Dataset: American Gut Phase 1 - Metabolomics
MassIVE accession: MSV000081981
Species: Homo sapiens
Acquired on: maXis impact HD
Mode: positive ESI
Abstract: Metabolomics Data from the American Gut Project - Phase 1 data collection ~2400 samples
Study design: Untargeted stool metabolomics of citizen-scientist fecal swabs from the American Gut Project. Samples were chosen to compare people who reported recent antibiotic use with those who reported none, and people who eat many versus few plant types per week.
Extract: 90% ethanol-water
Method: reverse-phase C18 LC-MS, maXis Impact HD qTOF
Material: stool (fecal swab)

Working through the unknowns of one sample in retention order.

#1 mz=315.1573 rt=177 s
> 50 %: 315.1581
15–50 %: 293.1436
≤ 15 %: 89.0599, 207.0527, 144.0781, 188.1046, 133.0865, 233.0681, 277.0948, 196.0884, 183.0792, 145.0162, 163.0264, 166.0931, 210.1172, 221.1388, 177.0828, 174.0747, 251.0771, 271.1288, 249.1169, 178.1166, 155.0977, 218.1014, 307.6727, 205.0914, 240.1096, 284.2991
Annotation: Tentative composition C19H23O4+. A better scan would help confirm this.

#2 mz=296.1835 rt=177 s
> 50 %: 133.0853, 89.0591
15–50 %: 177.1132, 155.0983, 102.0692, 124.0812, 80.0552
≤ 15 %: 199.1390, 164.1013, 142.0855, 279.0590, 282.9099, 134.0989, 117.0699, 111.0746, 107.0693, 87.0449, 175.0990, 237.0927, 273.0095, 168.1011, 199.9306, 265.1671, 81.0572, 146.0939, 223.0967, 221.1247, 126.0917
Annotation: Low-mass fragments fit 107.0693 C4H11O3+, 89.0591 C4H9O2+, 87.0449 C4H7O2+. Commonly read as 89.0591 (polyethylene glycol unit), though other structures fit. No formula scored well. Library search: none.

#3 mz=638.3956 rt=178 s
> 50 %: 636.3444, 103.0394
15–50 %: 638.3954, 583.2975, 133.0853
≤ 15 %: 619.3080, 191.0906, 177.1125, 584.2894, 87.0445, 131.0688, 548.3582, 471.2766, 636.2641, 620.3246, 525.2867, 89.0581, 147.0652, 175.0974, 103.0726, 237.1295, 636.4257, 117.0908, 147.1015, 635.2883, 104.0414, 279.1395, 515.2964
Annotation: Tentative composition C27H60NO15+. A better scan would help confirm this.

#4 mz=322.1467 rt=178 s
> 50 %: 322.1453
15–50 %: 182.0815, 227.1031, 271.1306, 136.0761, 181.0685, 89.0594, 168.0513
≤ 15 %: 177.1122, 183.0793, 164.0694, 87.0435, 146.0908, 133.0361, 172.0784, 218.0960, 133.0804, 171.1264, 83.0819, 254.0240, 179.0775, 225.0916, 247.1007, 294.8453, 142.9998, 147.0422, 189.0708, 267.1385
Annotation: Low-mass fragments fit 136.0761 C8H10NO+, 89.0594 C4H9O2+, 87.0435 C4H7O2+. Commonly read as 136.0761 (tyrosine immonium), 89.0594 (polyethylene glycol unit), though other structures fit. No formula scored well. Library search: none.

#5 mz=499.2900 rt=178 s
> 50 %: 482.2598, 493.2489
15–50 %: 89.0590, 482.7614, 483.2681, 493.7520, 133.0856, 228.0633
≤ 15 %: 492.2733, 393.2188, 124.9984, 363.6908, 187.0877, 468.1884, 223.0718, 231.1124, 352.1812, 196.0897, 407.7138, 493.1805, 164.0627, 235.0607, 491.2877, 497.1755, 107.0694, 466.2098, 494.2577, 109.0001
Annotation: Low-mass fragments fit 107.0694 C4H11O3+, 89.0590 C4H9O2+. Commonly read as 89.0590 (polyethylene glycol unit), though other structures fit. No formula scored well. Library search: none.

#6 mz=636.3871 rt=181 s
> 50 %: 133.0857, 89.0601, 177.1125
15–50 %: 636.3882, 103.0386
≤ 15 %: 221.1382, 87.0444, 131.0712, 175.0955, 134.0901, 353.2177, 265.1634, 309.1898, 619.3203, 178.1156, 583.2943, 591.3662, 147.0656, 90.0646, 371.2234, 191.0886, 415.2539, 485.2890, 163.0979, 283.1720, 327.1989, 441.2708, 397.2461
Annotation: Low-mass fragments fit 103.0386 C4H7O3+, 89.0601 C4H9O2+, 87.0444 C4H7O2+. Commonly read as 89.0601 (polyethylene glycol unit), though other structures fit. No formula scored well. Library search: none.

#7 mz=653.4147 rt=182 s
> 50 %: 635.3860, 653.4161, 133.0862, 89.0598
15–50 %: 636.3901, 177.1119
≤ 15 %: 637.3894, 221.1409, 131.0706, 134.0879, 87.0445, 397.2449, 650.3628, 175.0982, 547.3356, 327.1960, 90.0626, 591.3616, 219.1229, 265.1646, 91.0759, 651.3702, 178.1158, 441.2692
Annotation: Low-mass fragments fit 131.0706 C6H11O3+, 89.0598 C4H9O2+, 87.0445 C4H7O2+. Commonly read as 89.0598 (polyethylene glycol unit), though other structures fit. No formula scored well. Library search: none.

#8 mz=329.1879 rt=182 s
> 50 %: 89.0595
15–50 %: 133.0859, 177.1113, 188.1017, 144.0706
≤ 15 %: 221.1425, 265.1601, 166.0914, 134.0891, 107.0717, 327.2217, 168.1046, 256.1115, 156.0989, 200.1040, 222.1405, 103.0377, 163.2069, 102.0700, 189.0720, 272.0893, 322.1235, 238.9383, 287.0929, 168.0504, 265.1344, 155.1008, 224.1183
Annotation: Low-mass fragments fit 89.0595 C4H9O2+. Commonly read as 89.0595 (polyethylene glycol unit), though other structures fit. No formula scored well. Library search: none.

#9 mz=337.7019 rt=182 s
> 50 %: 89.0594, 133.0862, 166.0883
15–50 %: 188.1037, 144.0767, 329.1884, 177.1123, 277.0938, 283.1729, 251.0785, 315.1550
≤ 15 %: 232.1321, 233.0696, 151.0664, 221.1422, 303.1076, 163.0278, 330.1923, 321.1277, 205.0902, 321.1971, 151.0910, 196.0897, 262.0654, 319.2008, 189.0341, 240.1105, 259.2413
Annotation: Low-mass fragments fit 89.0594 C4H9O2+. Commonly read as 89.0594 (polyethylene glycol unit), though other structures fit. No formula scored well. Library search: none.

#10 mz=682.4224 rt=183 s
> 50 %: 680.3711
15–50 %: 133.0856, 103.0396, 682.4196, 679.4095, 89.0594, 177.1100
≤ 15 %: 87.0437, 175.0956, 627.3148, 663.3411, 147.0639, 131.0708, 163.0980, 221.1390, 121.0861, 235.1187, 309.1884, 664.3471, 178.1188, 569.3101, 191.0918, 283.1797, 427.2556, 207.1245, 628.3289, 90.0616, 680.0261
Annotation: Likely formula C29H60O16 ([M+NH4]+, ion C29H64NO16+).

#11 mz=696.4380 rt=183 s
> 50 %: 696.4385 [C30H66NO16+ precursor]
15–50 %: 679.4113 [C30H63O16+ (loss of NH3)], 89.0599 [C4H9O2+]
≤ 15 %: 133.0859, 680.4155, 177.1116 [C8H17O4+], 87.0446 [C4H7O2+], 681.4172, 221.1387 [C10H21O5+], 131.0705 [C6H11O3+], 175.0955 [C8H15O4+], 134.0881, 309.1902, 265.1657, 397.2439, 441.2673, 178.1162, 90.0632
Annotation: Likely HO-PEG15-OH, OCCOCCOCCOCCOCCOCCOCCOCCOCCOCCOCCOCCOCCOCCOCCO (C30H62O16, [M+NH4]+). Confidence 0.76.
Structure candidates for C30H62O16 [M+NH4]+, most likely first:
- HO-PEG15-OH, OCCOCCOCCOCCOCCOCCOCCOCCOCCOCCOCCOCCOCCOCCOCCO (0.76)
- something else (0.24)

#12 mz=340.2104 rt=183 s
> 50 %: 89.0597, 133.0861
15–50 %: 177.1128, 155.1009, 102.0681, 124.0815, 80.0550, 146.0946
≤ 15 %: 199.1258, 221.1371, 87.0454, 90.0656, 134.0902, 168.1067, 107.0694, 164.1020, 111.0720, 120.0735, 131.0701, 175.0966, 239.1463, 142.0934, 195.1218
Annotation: Low-mass fragments fit 89.0597 C4H9O2+. Commonly read as 89.0597 (polyethylene glycol unit), though other structures fit. Candidate ion formulas, none certain: C18H30NO5+, score 0.30. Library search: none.

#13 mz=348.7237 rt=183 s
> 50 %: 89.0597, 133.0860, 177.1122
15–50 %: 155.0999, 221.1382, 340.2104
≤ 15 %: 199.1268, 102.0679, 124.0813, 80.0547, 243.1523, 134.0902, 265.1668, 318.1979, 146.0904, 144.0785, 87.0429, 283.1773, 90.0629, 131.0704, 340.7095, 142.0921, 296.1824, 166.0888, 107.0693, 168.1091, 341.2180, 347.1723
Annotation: Low-mass fragments fit 89.0597 C4H9O2+, 87.0429 C4H7O2+. Commonly read as 89.0597 (polyethylene glycol unit), though other structures fit. No formula scored well. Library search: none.

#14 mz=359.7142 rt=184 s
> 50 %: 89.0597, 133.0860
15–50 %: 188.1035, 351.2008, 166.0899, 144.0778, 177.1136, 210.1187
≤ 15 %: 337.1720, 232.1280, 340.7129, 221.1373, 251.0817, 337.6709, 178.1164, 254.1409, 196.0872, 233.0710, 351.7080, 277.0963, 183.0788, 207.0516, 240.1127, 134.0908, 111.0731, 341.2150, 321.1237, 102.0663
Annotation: Low-mass fragments fit 89.0597 C4H9O2+. Commonly read as 89.0597 (polyethylene glycol unit), though other structures fit. No formula scored well. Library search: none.

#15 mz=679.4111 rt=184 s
> 50 %: 679.4070 [C30H63O16+ precursor], 89.0599 [C4H9O2+]
15–50 %: 133.0859, 177.1133, 103.0395 [C4H7O3+]
≤ 15 %: 87.0454, 221.1383 [C10H21O5+], 663.3436, 147.0656 [C6H11O4+], 265.1649 [C12H25O6+], 175.0963 [C8H15O4+], 178.1156, 134.0890, 235.1170 [C10H19O6+], 131.0711, 191.0903 [C8H15O5+], 397.2411 [C18H37O9+], 283.1750 [C12H27O7+], 353.2149 [C16H33O8+], 441.2699 [C20H41O10+], 323.1686 [C14H27O8+], 635.3918, 219.1302, 263.1482 [C12H23O6+], 107.0691 [C4H11O3+], 119.0693 [C5H11O3+], 529.3259, 327.1981
Annotation: [M+H]+ of C30H62O16; best candidate, uncertain: HO-PEG15-OH, OCCOCCOCCOCCOCCOCCOCCOCCOCCOCCOCCOCCOCCOCCOCCO. Likely class: Organooxygen compounds. Confidence 0.67.
Structure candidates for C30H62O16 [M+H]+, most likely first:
- HO-PEG15-OH, OCCOCCOCCOCCOCCOCCOCCOCCOCCOCCOCCOCCOCCOCCOCCO (0.67)
- something else (0.33)
